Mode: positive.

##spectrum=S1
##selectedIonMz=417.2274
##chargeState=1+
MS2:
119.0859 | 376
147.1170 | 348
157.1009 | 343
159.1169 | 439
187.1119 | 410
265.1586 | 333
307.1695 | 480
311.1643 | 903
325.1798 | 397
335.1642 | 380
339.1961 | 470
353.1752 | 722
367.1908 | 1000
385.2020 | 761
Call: Neutral losses: CH4O to 385.2020. Fragments with one fitting formula: 147.1170 C11H15+, 119.0859 C9H11+. RT 10.1 min.

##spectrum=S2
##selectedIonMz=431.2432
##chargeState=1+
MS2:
115.0757 | 1000 <C6H11O2+>
119.0859 | 81 <C9H11+>
201.0911 | 97 <C13H13O2+>
211.1126 | 78 <C15H15O+>
223.1128 | 78 <C16H15O+>
225.1281 | 77 <C16H17O+>
239.1425 | 84
251.1437 | 88 <C18H19O+>
270.2428 | 138
293.1542 | 79
311.2007 | 80 <C21H27O2+>
321.1833 | 120
339.1963 | 157 <C22H27O3+ (loss of C3H8O3)>
431.2466 | 92 <C25H35O6+ precursor>
Call: Tentative composition C25H35O6+. Estimated probability 0.88. RT 10.3 min.

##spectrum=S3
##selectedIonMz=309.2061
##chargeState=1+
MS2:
85.0291 | 223 <C4H5O2+>
87.0447 | 34
115.0393 | 221 <C5H7O3+>
133.0650 | 65 <C9H9O+>
175.1119 | 84 <C12H15O+>
193.1225 | 41 <C12H17O2+>
203.1068 | 37
221.1173 | 234 <C13H17O3+ (loss of C5H12O)>
233.1535 | 34
249.1850 | 1000 <C16H25O2+ (loss of C2H4O2)>
253.1434 | 45 <C14H21O4+ (loss of C4H8)>
291.1381 | 45
Call: Ion C18H29O4+, likely [M+H]+ of C18H28O4; structure open. Estimated probability 0.87. RT 10.3 min.

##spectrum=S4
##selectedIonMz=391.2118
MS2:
81.0704 | 67 <C6H9+>
107.0857 | 70 <C8H11+>
119.0860 | 69 <C9H11+>
121.1016 | 81 <C9H13+>
133.1011 | 79 <C10H13+>
149.0234 | 1000 <C8H5O3+>
157.1018 | 69 <C12H13+>
167.0340 | 91 <C8H7O4+>
225.1279 | 65 <C16H17O+>
239.1425 | 81
271.1697 | 80 <C18H23O2+>
299.1649 | 100 <C19H23O3+ (loss of C3H8O3)>
313.1802 | 66 <C20H25O3+ (loss of C2H6O3)>
359.1851 | 110
Call: Ion C22H31O6+, likely [M+H]+ of C22H30O6; structure open. Estimated probability 0.85. RT 10.4 min.

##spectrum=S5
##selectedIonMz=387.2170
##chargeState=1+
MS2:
93.0705 | 403 <C7H9+>
107.0858 | 340 <C8H11+>
119.0858 | 303 <C9H11+>
121.1017 | 443 <C9H13+>
157.1008 | 299
171.1170 | 333 <C13H15+>
183.1170 | 340 <C14H15+>
267.1740 | 333
295.1695 | 341 <C20H23O2+ (loss of C3H8O3)>
323.1647 | 316 <C21H23O3+ (loss of C2H8O2)>
327.1959 | 400 <C21H27O3+ (loss of C2H4O2)>
355.1901 | 592
369.2057 | 322
387.2172 | 1000 <C23H31O5+ precursor>
Call: Composition C23H31O5+; not identified further. Estimated probability 1.00. RT 10.5 min.

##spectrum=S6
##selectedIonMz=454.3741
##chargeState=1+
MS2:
85.1018 | 196 <C6H13+>
89.0603 | 1000 <C4H9O2+>
107.0860 | 235 <C8H11+>
119.0859 | 140 <C9H11+>
121.1016 | 112 <C9H13+>
133.0862 | 523 <C6H13O3+>
133.1011 | 153 <C10H13+>
135.0807 | 124 <C9H11O+>
153.0912 | 158 <C9H13O2+>
177.1124 | 167 <C8H17O4+>
283.1750 | 147
387.2161 | 205
405.2280 | 617
437.3470 | 198
Call: [M+NH4]+ of C23H48O7; a weak lead is CCCCCCCCCCCOCCOCCOCCOCCOCCOCCO or something close to it. Likely class: Organooxygen compounds. This scan alone may not settle the call. Estimated probability 0.57. RT 10.6 min.
Candidates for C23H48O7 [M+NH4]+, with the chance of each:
- CCCCCCCCCCCOCCOCCOCCOCCOCCOCCO: 57%
- something else: 43%

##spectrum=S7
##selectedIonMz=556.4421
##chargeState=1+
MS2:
87.0447 | 46 <C4H7O2+>
89.0603 | 1000 <C4H9O2+>
95.0860 | 41 <C7H11+>
105.0707 | 36
107.0862 | 41 <C8H11+>
119.0860 | 40
121.1016 | 47 <C9H13+>
133.0861 | 817 <C6H13O3+>
157.1017 | 42 <C12H13+>
159.1171 | 54 <C12H15+>
177.1124 | 223 <C8H17O4+>
283.1758 | 60 <C12H27O7+>
327.2001 | 37
371.2279 | 315 <C16H35O9+>
Call: Likely Octaethylene glycol monododecyl ether, CCCCCCCCCCCCOCCOCCOCCOCCOCCOCCOCCOCCO or a close isomer (C28H58O9, [M+NH4]+). Likely class: Organooxygen compounds. Estimated probability 0.72. RT 10.6 min.
Candidates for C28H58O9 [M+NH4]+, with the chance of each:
- Octaethylene glycol monododecyl ether, CCCCCCCCCCCCOCCOCCOCCOCCOCCOCCOCCOCCO: 72%
- something else: 28%

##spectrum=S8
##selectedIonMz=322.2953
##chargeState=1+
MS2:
85.1019 | 176 <C6H13+>
87.0446 | 61 <C4H7O2+>
89.0603 | 618
103.0760 | 35
107.0707 | 67 <C4H11O3+>
117.0550 | 1000 <C5H9O3+>
119.0710 | 32
133.0861 | 167
151.0966 | 466 <C6H15O4+>
179.0916 | 216
262.2162 | 74
278.1896 | 34
299.0622 | 66
305.2676 | 125
Call: [M+NH4]+ of C17H36O4; a weak lead is 2-[2-(2-undecoxyethoxy)ethoxy]ethanol, CCCCCCCCCCCOCCOCCOCCO or something close to it. Likely class: Organooxygen compounds. Estimated probability 0.52. RT 10.6 min.
Candidates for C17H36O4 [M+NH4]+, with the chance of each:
- 2-[2-(2-undecoxyethoxy)ethoxy]ethanol, CCCCCCCCCCCOCCOCCOCCO: 35%
- something else: 65%

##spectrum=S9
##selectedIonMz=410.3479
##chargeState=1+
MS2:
85.1018 | 188 <C6H13+>
89.0603 | 1000
97.1017 | 37
133.0861 | 516
151.0966 | 43 <C6H15O4+>
177.1123 | 80
195.1229 | 31
239.1490 | 213 <C10H23O6+>
243.2319 | 42
393.3212 | 198 <C21H45O6+ (loss of NH3)>
Call: [M+NH4]+ of C21H44O6; a weak lead is 2-[2-[2-[2-(2-undecoxyethoxy)ethoxy]ethoxy]ethoxy]ethanol, CCCCCCCCCCCOCCOCCOCCOCCOCCO or something close to it. Likely class: Organooxygen compounds. Estimated probability 0.66. RT 10.6 min.
Candidates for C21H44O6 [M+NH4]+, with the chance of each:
- 2-[2-[2-[2-(2-undecoxyethoxy)ethoxy]ethoxy]ethoxy]ethanol, CCCCCCCCCCCOCCOCCOCCOCCOCCO: 66%
- CC(C)CCCCCCCCOCCOCCOCCOCCOCCO: 5%
- something else: 29%

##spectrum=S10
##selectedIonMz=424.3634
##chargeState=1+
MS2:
81.0707 | 52 <C6H9+>
85.1018 | 176 <C6H13+>
89.0603 | 1000
95.0863 | 64 <C7H11+>
107.0863 | 57 <C8H11+>
109.1019 | 58 <C8H13+>
119.0861 | 54 <C9H11+>
133.0862 | 653
151.0970 | 53 <C6H15O4+>
177.1118 | 100
239.1490 | 498 <C10H23O6+>
283.1705 | 51
375.2017 | 51
407.3362 | 135
Call: Likely Laureth-5, CCCCCCCCCCCCOCCOCCOCCOCCOCCO or a close isomer (C22H46O6, [M+NH4]+). Likely class: Organooxygen compounds. Estimated probability 0.78. RT 10.8 min.
Candidates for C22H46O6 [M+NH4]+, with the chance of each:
- Laureth-5, CCCCCCCCCCCCOCCOCCOCCOCCOCCO: 78%
- something else: 22%

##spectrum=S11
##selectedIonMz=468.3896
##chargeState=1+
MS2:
85.1017 | 158 <C6H13+>
89.0602 | 1000
97.1016 | 41 <C7H13+>
117.0912 | 36
133.0859 | 512
177.1121 | 125
257.2473 | 59
283.1749 | 89
451.3629 | 114
Call: Ion C24H54NO7+, likely [M+NH4]+ of C24H50O7; structure open. Likely class: Organooxygen compounds. Estimated probability 0.82. RT 10.9 min.
Candidates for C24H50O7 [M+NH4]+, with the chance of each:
- Hexaethylene glycol monododecyl ether, CCCCCCCCCCCCOCCOCCOCCOCCOCCOCCO: 38%
- CCCCCCCCCCC(C)OCCOCCOCCOCCOCCOCCO (in silico): 5%
- something else: 57%

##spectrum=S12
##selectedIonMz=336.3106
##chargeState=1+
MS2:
85.1017 | 159 <C6H13+>
89.0601 | 1000
97.1015 | 30
107.0705 | 60 <C4H11O3+>
133.0858 | 359
151.0963 | 720 <C6H15O4+>
319.2839 | 177
Call: Likely Triethylene Glycol Monododecyl Ether, CCCCCCCCCCCCOCCOCCOCCO or a close isomer (C18H38O4, [M+NH4]+). Likely class: Organooxygen compounds. Estimated probability 0.72. RT 10.9 min.
Candidates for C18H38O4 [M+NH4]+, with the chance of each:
- Triethylene Glycol Monododecyl Ether, CCCCCCCCCCCCOCCOCCOCCO: 72%
- 2-[2-[2-(10-methylundecoxy)ethoxy]ethoxy]ethanol, CC(C)CCCCCCCCCOCCOCCOCCO: 6%
- 2-[2-[2-(3-methylundecoxy)ethoxy]ethoxy]ethanol, CCCCCCCCC(C)CCOCCOCCOCCO: 5%
- 2-[2-[2-(9-methylundecoxy)ethoxy]ethoxy]ethanol, CCC(C)CCCCCCCCOCCOCCOCCO: 4%
- 2-[2-[2-(5-methylundecoxy)ethoxy]ethoxy]ethanol, CCCCCCC(C)CCCCOCCOCCOCCO: 3%
- something else: 10%

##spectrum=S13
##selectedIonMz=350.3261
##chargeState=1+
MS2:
85.1018 | 354 <C6H13+>
89.0603 | 903
107.0706 | 50 <C4H11O3+>
133.0861 | 309
151.0966 | 1000 <C6H15O4+>
319.2836 | 43
333.3003 | 236 <C19H41O4+ (loss of NH3)>
336.1951 | 30
Call: [M+NH4]+ of C19H40O4; a weak lead is 2-[2-(2-tridecoxyethoxy)ethoxy]ethanol, CCCCCCCCCCCCCOCCOCCOCCO or something close to it. Likely class: Organooxygen compounds. Estimated probability 0.57. RT 10.9 min.
Candidates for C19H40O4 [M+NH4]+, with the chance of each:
- 2-[2-(2-tridecoxyethoxy)ethoxy]ethanol, CCCCCCCCCCCCCOCCOCCOCCO: 57%
- something else: 43%

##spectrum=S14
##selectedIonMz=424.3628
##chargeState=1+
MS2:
85.1018 | 160 <C6H13+>
89.0603 | 1000
97.1018 | 38
133.0861 | 562
151.0967 | 47 <C6H15O4+>
177.1123 | 111
195.1232 | 32
239.1491 | 193 <C10H23O6+>
257.2476 | 55
407.3370 | 251 <C22H47O6+ (loss of NH3)>
Call: Likely Laureth-5, CCCCCCCCCCCCOCCOCCOCCOCCOCCO or a close isomer (C22H46O6, [M+NH4]+). Likely class: Organooxygen compounds. Estimated probability 0.82. RT 10.9 min.
Candidates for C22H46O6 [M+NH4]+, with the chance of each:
- Laureth-5, CCCCCCCCCCCCOCCOCCOCCOCCOCCO: 82%
- something else: 18%

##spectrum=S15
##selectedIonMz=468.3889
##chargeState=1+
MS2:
81.0706 | 45 <C6H9+>
85.1018 | 166 <C6H13+>
87.0445 | 31
89.0603 | 1000
95.0861 | 69 <C7H11+>
97.1017 | 54 <C7H13+>
109.1017 | 44 <C8H13+>
133.0861 | 562
177.1123 | 147
239.1463 | 31
257.2484 | 72 <C16H33O2+>
283.1745 | 156
301.2715 | 40
451.3622 | 196
Call: Ion C24H54NO7+, likely [M+NH4]+ of C24H50O7; structure open. Likely class: Organooxygen compounds. Estimated probability 0.80. RT 10.9 min.
Candidates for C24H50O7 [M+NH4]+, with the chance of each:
- Hexaethylene glycol monododecyl ether, CCCCCCCCCCCCOCCOCCOCCOCCOCCOCCO: 38%
- CCCCCCCCCCC(C)OCCOCCOCCOCCOCCOCCO (in silico): 5%
- something else: 57%

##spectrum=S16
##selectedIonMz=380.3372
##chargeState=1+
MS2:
85.1018 | 171 <C6H13+>
89.0603 | 1000
107.0708 | 60 <C4H11O3+>
133.0861 | 474
151.0967 | 82 <C6H15O4+>
177.1124 | 117
195.1228 | 430 <C8H19O5+>
257.2478 | 50
363.3108 | 513 <C20H43O5+ (loss of NH3)>
Call: Likely 3,6,9,12-Tetraoxatetracosan-1-ol, CCCCCCCCCCCCOCCOCCOCCOCCO or a close isomer (C20H42O5, [M+NH4]+). Likely class: Organooxygen compounds. Estimated probability 0.83. RT 11.0 min.
Candidates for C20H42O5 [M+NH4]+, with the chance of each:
- 3,6,9,12-Tetraoxatetracosan-1-ol, CCCCCCCCCCCCOCCOCCOCCOCCO: 83%
- 2-[2-[2-[2-(3-methylundecoxy)ethoxy]ethoxy]ethoxy]ethanol, CCCCCCCCC(C)CCOCCOCCOCCOCCO: 6%
- something else: 11%

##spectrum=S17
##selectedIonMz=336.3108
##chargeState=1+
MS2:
85.1018 | 167 <C6H13+>
89.0603 | 1000
97.1016 | 31
107.0703 | 39
133.0861 | 240
151.0966 | 562 <C6H15O4+>
206.0965 | 47
319.2846 | 177 <C18H39O4+ (loss of NH3)>
Call: Likely Triethylene Glycol Monododecyl Ether, CCCCCCCCCCCCOCCOCCOCCO or a close isomer (C18H38O4, [M+NH4]+). Likely class: Organooxygen compounds. Estimated probability 0.72. RT 11.0 min.
Candidates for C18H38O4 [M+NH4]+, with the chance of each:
- Triethylene Glycol Monododecyl Ether, CCCCCCCCCCCCOCCOCCOCCO: 72%
- 2-[2-[2-(10-methylundecoxy)ethoxy]ethoxy]ethanol, CC(C)CCCCCCCCCOCCOCCOCCO: 6%
- 2-[2-[2-(3-methylundecoxy)ethoxy]ethoxy]ethanol, CCCCCCCCC(C)CCOCCOCCOCCO: 5%
- 2-[2-[2-(9-methylundecoxy)ethoxy]ethoxy]ethanol, CCC(C)CCCCCCCCOCCOCCOCCO: 4%
- 2-[2-[2-(5-methylundecoxy)ethoxy]ethoxy]ethanol, CCCCCCC(C)CCCCOCCOCCOCCO: 3%
- something else: 10%

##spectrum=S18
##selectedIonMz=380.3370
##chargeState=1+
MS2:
85.1019 | 173 <C6H13+>
89.0603 | 1000
97.1016 | 47 <C7H13+>
107.0707 | 51 <C4H11O3+>
133.0862 | 362
151.0967 | 75 <C6H15O4+>
177.1124 | 83
195.1229 | 302 <C8H19O5+>
257.2480 | 34
363.3109 | 299 <C20H43O5+ (loss of NH3)>
Call: Likely 3,6,9,12-Tetraoxatetracosan-1-ol, CCCCCCCCCCCCOCCOCCOCCOCCO or a close isomer (C20H42O5, [M+NH4]+). Likely class: Organooxygen compounds. Estimated probability 0.83. RT 11.1 min.
Candidates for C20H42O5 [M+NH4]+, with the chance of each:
- 3,6,9,12-Tetraoxatetracosan-1-ol, CCCCCCCCCCCCOCCOCCOCCOCCO: 83%
- 2-[2-[2-[2-(3-methylundecoxy)ethoxy]ethoxy]ethoxy]ethanol, CCCCCCCCC(C)CCOCCOCCOCCOCCO: 6%
- something else: 11%

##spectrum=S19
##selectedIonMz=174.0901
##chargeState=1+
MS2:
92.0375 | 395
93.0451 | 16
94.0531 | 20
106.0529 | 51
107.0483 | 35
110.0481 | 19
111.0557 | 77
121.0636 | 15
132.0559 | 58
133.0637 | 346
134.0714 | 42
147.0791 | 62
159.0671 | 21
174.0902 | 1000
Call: Neutral losses: HCN to 147.0791. Fragments with one fitting formula: 159.0671 C8H7N4+, 134.0714 C7H8N3+, 132.0559 C7H6N3+. RT 11.1 min.

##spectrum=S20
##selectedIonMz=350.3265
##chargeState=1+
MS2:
85.1018 | 160 <C6H13+>
89.0603 | 916
107.0708 | 57 <C4H11O3+>
133.0861 | 156
151.0966 | 1000 <C6H15O4+>
Call: [M+NH4]+ of C19H40O4; a weak lead is 2-[2-(2-tridecoxyethoxy)ethoxy]ethanol, CCCCCCCCCCCCCOCCOCCOCCO or something close to it. Likely class: Organooxygen compounds. Estimated probability 0.50. RT 11.1 min.
Candidates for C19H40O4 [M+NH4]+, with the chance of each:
- 2-[2-(2-tridecoxyethoxy)ethoxy]ethanol, CCCCCCCCCCCCCOCCOCCOCCO: 50%
- 2-[2-(2-tridecan-2-yloxyethoxy)ethoxy]ethanol, CCCCCCCCCCCC(C)OCCOCCOCCO: 9%
- something else: 41%

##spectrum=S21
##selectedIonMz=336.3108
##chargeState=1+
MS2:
81.0707 | 31
85.1019 | 174 <C6H13+>
89.0603 | 1000
97.1016 | 35
103.0759 | 39
107.0708 | 46 <C4H11O3+>
133.0861 | 330
151.0967 | 757 <C6H15O4+>
165.1125 | 46 <C7H17O4+>
257.2486 | 38
319.2838 | 230
Call: Likely Triethylene Glycol Monododecyl Ether, CCCCCCCCCCCCOCCOCCOCCO or a close isomer (C18H38O4, [M+NH4]+). Likely class: Organooxygen compounds. Estimated probability 0.72. RT 11.1 min.
Candidates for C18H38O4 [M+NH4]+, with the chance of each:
- Triethylene Glycol Monododecyl Ether, CCCCCCCCCCCCOCCOCCOCCO: 72%
- 2-[2-[2-(10-methylundecoxy)ethoxy]ethoxy]ethanol, CC(C)CCCCCCCCCOCCOCCOCCO: 6%
- 2-[2-[2-(3-methylundecoxy)ethoxy]ethoxy]ethanol, CCCCCCCCC(C)CCOCCOCCOCCO: 5%
- 2-[2-[2-(9-methylundecoxy)ethoxy]ethoxy]ethanol, CCC(C)CCCCCCCCOCCOCCOCCO: 4%
- 2-[2-[2-(5-methylundecoxy)ethoxy]ethoxy]ethanol, CCCCCCC(C)CCCCOCCOCCOCCO: 3%
- something else: 10%

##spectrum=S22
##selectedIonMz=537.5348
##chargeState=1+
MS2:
281.2953 | 261 <C18H37N2+>
282.2793 | 1000 <C18H36NO+>
299.3057 | 149
537.5369 | 48 <C34H69N2O2+ precursor>
Call: Likely N-[2-(hexadecanoylamino)ethyl]hexadecanamide, CCCCCCCCCCCCCCCC(=O)NCCNC(=O)CCCCCCCCCCCCCCC or a close isomer (C34H68N2O2, [M+H]+). Likely class: Fatty Acyls. Estimated probability 0.73. RT 11.1 min.
Candidates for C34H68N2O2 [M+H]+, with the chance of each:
- N-[2-(hexadecanoylamino)ethyl]hexadecanamide, CCCCCCCCCCCCCCCC(=O)NCCNC(=O)CCCCCCCCCCCCCCC: 73%
- 2-hexyl-N-[2-(2-hexyldecanoylamino)ethyl]decanamide, CCCCCCCCC(CCCCCC)C(=O)NCCNC(=O)C(CCCCCC)CCCCCCCC: 4%
- something else: 23%

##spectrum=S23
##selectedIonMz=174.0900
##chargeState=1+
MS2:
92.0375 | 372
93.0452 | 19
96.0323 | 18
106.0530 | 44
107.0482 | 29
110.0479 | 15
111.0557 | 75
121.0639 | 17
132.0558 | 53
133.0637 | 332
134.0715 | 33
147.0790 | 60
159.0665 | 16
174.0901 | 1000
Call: Neutral losses: HCN to 147.0790. Fragments with one fitting formula: 134.0715 C7H8N3+, 132.0558 C7H6N3+. RT 11.2 min.

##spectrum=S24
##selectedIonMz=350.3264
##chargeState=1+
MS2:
85.1018 | 168 <C6H13+>
89.0604 | 1000
94.9326 | 32
133.0498 | 57
133.0862 | 311
151.0967 | 711 <C6H15O4+>
160.9881 | 30
333.1693 | 43
333.3001 | 227 <C19H41O4+ (loss of NH3)>
Call: [M+NH4]+ of C19H40O4; a weak lead is 2-[2-(2-tridecoxyethoxy)ethoxy]ethanol, CCCCCCCCCCCCCOCCOCCOCCO or something close to it. Likely class: Organooxygen compounds. Estimated probability 0.55. RT 11.2 min.
Candidates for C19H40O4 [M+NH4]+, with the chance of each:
- 2-[2-(2-tridecoxyethoxy)ethoxy]ethanol, CCCCCCCCCCCCCOCCOCCOCCO: 55%
- something else: 45%

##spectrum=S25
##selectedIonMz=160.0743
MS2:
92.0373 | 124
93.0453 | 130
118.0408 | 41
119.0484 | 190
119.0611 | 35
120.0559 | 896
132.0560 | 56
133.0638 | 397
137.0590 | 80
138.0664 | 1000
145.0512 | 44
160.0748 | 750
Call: Neutral losses: HCN to 133.0638. Fragments with one fitting formula: 132.0560 C7H6N3+, 120.0559 C6H6N3+, 93.0453 C5H5N2+. RT 11.2 min.

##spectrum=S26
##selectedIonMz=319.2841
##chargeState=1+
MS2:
81.0705 | 46 <C6H9+>
85.1019 | 130 <C6H13+>
89.0603 | 1000
107.0708 | 64 <C4H11O3+>
109.1016 | 69 <C8H13+>
133.0860 | 176
133.1012 | 48 <C10H13+>
151.0968 | 320 <C6H15O4+>
157.1016 | 87
173.0958 | 56
185.1334 | 52
213.0909 | 59
227.1443 | 55
273.1497 | 57
Call: Likely Triethylene Glycol Monododecyl Ether, CCCCCCCCCCCCOCCOCCOCCO or a close isomer (C18H38O4, [M+H]+). Likely class: Organooxygen compounds. Estimated probability 0.77. RT 11.2 min.
Candidates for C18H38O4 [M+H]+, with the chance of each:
- Triethylene Glycol Monododecyl Ether, CCCCCCCCCCCCOCCOCCOCCO: 77%
- something else: 23%

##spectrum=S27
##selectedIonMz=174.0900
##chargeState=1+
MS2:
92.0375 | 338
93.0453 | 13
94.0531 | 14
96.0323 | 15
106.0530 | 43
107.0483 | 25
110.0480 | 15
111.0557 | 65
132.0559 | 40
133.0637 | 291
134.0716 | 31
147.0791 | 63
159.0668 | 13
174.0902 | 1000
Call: Neutral losses: HCN to 147.0791. Fragments with one fitting formula: 134.0716 C7H8N3+, 132.0559 C7H6N3+. RT 11.3 min.

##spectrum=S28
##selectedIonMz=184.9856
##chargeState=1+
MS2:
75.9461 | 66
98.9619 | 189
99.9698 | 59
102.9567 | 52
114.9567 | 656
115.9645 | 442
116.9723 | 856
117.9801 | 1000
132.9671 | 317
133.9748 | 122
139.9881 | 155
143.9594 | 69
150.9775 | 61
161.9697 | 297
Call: Likely inorganic or metal-containing ion. Estimated probability 0.80. RT 11.3 min.

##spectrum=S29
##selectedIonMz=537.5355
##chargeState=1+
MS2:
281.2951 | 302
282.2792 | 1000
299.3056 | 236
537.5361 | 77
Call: Composition C34H69N2O2+; not identified further. RT 11.3 min.

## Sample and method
Source given for the study: environmental samples
MS platform: Q Exactive
Preparation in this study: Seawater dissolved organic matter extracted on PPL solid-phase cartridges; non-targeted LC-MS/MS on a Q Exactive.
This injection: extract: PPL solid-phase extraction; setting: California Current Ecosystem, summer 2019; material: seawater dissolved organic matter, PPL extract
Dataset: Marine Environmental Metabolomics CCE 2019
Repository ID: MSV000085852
